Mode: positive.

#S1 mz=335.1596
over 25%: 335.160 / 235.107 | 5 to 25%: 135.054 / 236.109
Ranked ion formulas (unconfirmed): C17H23N2O5+, score 0.65. The first would be C17H22N2O5 as [M+H]+. If C17H23N2O5+: main product ions: 235.107 C12H15N2O3+, 135.054 C7H7N2O+. Retention time: 161 s.

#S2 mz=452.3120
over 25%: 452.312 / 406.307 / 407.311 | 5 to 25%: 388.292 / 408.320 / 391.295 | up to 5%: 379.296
Ranked ion formulas (unconfirmed): C22H47NO6P+, score 0.18. Neutral losses: CO2 to 408.320. Retention time: 285 s.

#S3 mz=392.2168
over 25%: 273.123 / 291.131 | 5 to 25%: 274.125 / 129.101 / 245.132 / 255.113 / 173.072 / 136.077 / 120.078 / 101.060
Best ion formula, uncertain: C20H30N3O5+. Retention time: 174 s.
Fragment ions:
291.131 = C15H19N2O4+
273.123 = C18H15N3+•
129.101 = C6H13N2O+

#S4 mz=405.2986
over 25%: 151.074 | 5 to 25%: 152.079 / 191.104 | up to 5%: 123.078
[M+H]+ of C25H40O4; probably 11'-Carboxy-gamma-chromanol, Cc1c(O)cc2c(c1C)OC(C)(CCCC(C)CCCC(C)CCC(=O)O)CC2 or a near isomer. Likely class: Prenol lipids. Retention time: 452 s.
Ranked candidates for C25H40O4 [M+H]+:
11'-Carboxy-gamma-chromanol, Cc1c(O)cc2c(c1C)OC(C)(CCCC(C)CCCC(C)CCC(=O)O)CC2 0.71
something else 0.29
Fragment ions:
151.074 = C9H11O2+

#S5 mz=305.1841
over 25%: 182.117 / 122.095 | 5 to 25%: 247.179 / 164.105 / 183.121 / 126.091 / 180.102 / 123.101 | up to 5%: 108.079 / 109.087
Low-mass fragments fit 126.091 C7H12NO+, 122.095 C8H12N+. Retention time: 260 s.

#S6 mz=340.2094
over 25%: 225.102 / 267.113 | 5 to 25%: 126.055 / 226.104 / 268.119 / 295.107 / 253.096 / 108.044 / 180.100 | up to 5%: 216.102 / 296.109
Low-mass fragments fit 126.055 C6H8NO2+, 108.044 C6H6NO+. Retention time: 212 s.

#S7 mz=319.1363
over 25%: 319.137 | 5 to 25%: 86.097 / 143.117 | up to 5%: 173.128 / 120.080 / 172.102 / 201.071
Low-mass fragments fit 143.117 C7H15N2O+, 120.080 C8H10N+. Retention time: 32 s.

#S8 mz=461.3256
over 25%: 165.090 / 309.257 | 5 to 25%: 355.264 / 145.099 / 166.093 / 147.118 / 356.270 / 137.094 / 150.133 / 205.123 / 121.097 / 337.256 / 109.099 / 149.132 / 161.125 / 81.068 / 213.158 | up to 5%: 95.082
Best ion formula, uncertain: C28H45O5+. The call may need more than this one scan. Retention time: 446 s.
Fragment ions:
309.257 = C23H33+
165.090 = C10H13O2+
137.094 = C9H13O+

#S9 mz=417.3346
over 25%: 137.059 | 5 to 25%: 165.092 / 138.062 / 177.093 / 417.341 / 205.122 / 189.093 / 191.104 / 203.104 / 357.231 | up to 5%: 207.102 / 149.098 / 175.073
Best ion formula, uncertain: C27H45O3+. The call may need more than this one scan. Retention time: 430 s.
Fragment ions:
137.059 = C8H9O2+

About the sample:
Organism or sample type: Homo sapiens
MS platform: impact
Study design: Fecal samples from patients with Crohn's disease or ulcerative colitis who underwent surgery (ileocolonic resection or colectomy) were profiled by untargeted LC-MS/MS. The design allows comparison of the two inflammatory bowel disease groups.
Clinical group: ulcerative colitis
Treatment: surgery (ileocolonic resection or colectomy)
Material: feces
Project: SEED Grants - IBD Fecal
MassIVE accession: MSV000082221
